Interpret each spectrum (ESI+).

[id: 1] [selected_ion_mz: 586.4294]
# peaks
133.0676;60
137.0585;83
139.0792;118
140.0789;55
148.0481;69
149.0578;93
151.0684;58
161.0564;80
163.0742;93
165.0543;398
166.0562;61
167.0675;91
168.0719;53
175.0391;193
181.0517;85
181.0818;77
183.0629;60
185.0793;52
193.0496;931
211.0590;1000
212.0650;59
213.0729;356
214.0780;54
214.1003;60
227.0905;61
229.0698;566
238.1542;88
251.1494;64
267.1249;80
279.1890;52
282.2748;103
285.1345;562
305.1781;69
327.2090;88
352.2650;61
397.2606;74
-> Ion formula probably C32H60NO8+. Elutes at 605 s.
Peak formulas, by exact mass: m/z 397.2606 C22H37O6+ (loss of C10H23NO2) | m/z 285.1345 C14H21O6+ | m/z 251.1494 C11H23O6+ | m/z 229.0698 C10H13O6+ | m/z 227.0905 C11H15O5+ | m/z 211.0590 C10H11O5+ | m/z 193.0496 C10H9O4+ | m/z 185.0793 C9H13O4+ | m/z 175.0391 C10H7O3+ | m/z 165.0543 C9H9O3+ | m/z 163.0742 C10H11O2+ | m/z 149.0578 C9H9O2+ | m/z 137.0585 C8H9O2+

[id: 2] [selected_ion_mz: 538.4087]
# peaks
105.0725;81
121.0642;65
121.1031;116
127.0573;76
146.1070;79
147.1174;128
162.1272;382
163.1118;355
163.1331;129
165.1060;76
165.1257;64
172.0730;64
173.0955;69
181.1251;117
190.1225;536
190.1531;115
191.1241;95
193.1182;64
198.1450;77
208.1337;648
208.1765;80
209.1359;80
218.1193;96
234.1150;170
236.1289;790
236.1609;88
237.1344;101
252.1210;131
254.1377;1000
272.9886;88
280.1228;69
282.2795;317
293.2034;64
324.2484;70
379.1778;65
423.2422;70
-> Ion formula probably C31H56NO6+. Elutes at 585 s.
Structure candidates for C31H55NO6 [M+H]+, most likely first: Malyngamide E, CCCCCCCC(C)CC(CC=CCCC(=O)NC(COC)C(O)C1=CC(C)C(O)C(C)(C)C1=O)OC (14%) | CCCCCCCC(C)CC(CC=CCCC(=O)NCC(O)(COC)C1=CC(C)C(O)C(C)(C)C1=O)OC (6%) | not listed (80%)
Peak formulas, by exact mass: m/z 282.2795 C18H36NO+ | m/z 254.1377 C13H20NO4+ | m/z 252.1210 C13H18NO4+ | m/z 236.1289 C13H18NO3+ | m/z 208.1337 C12H18NO2+ | m/z 190.1225 C12H16NO+ | m/z 173.0955 C12H13O+ | m/z 165.1257 C11H17O+ | m/z 163.1118 C11H15O+ | m/z 162.1272 C11H16N+ | m/z 147.1174 C11H15+ | m/z 121.0642 C8H9O+

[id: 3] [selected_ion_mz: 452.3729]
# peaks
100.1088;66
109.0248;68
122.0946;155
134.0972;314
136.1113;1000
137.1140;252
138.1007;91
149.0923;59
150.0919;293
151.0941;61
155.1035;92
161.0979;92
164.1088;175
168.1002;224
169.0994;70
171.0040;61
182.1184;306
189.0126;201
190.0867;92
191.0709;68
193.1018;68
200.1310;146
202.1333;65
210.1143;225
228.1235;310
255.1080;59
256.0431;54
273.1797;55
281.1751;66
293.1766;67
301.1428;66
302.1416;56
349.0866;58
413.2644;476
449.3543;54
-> Ion formula probably C27H50NO4+. Elutes at 587 s.
Peak formulas, by exact mass: m/z 281.1751 C16H25O4+ (loss of C11H25N) | m/z 228.1235 C11H18NO4+ | m/z 193.1018 C15H13+ | m/z 191.0709 C11H11O3+ | m/z 190.0867 C11H12NO2+ | m/z 182.1184 C10H16NO2+ | m/z 169.0994 C13H13+ | m/z 168.1002 C9H14NO2+ | m/z 150.0919 C9H12NO+ | m/z 136.1113 C9H14N+ | m/z 134.0972 C9H12N+ | m/z 122.0946 C8H12N+

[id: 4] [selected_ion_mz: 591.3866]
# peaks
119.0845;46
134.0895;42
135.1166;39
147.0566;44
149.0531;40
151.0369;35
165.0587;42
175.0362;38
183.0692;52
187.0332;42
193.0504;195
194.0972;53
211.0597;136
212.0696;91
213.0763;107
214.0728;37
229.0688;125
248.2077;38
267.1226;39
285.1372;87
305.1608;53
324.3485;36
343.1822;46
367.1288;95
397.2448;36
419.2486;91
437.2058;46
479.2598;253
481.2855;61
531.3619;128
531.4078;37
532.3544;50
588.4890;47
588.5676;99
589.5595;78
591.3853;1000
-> Ion formula probably C32H56NaO8+. Another ion of the same compound would help confirm this. Elutes at 605 s.
Peak formulas, by exact mass: m/z 591.3853 C32H56NaO8+ precursor | m/z 531.3619 C30H52NaO6+ (loss of C2H4O2) | m/z 479.2598 C24H40NaO8+ (loss of C8H16) | m/z 305.1608 C14H25O7+ | m/z 267.1226 C14H19O5+ | m/z 213.0763 C10H13O5+ | m/z 211.0597 C10H11O5+ | m/z 193.0504 C10H9O4+ | m/z 175.0362 C8H8NaO3+ | m/z 151.0369 C6H8NaO3+ | m/z 135.1166 C10H15+ | m/z 119.0845 C9H11+

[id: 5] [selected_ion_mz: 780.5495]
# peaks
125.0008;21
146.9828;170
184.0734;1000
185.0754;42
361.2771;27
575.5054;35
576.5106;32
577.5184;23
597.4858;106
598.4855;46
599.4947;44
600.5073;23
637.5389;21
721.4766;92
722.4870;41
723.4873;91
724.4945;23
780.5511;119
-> Ion formula probably C42H80NNaO8P+. Elutes at 586 s.
Peak formulas, by exact mass: m/z 780.5511 C42H80NNaO8P+ precursor | m/z 723.4873 C39H73NaO8P+ (loss of C3H7N) | m/z 721.4766 C39H71NaO8P+ (loss of C3H9N)

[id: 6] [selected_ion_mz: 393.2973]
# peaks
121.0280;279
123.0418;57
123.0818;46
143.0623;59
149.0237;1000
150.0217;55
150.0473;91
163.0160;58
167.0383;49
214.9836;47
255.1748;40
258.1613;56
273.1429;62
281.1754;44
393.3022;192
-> Ion formula probably C22H42NaO4+. A better scan would help confirm this. Elutes at 586 s.

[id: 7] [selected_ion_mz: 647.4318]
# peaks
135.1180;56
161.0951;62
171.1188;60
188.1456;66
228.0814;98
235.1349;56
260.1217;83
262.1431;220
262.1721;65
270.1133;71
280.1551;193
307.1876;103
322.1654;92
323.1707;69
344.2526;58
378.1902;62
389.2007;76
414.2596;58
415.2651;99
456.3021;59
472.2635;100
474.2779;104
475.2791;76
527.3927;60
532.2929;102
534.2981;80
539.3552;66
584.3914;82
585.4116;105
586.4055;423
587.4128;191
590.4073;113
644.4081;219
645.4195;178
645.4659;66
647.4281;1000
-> Losses from the precursor: C2H4O2 to 587.4128. Small ions: 135.1180 C10H15+. No formula scored well. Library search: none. Elutes at 586 s.

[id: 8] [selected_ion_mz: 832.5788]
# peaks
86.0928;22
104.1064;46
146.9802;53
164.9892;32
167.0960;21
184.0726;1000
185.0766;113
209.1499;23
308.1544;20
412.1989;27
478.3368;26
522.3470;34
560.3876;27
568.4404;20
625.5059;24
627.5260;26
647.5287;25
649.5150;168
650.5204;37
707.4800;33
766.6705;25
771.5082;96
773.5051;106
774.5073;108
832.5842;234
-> Ion formula probably C46H84NNaO8P+. Elutes at 582 s.
Peak formulas, by exact mass: m/z 832.5842 C46H84NNaO8P+ precursor | m/z 774.5073 C42H74NNaO8P+ (loss of C4H10) | m/z 773.5051 C43H75NaO8P+ (loss of C3H9N) | m/z 146.9802 C2H5NaO4P+ | m/z 104.1064 C5H14NO+

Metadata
Source: Homo sapiens
Acquired on: maXis
Clinical group: cystic fibrosis
Material: sputum
Method: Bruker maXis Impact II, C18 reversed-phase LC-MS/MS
Extract: ethyl acetate and methanol
Study: Longitudinal CF Sputum Samples
Tags: Cystic Fibrosis
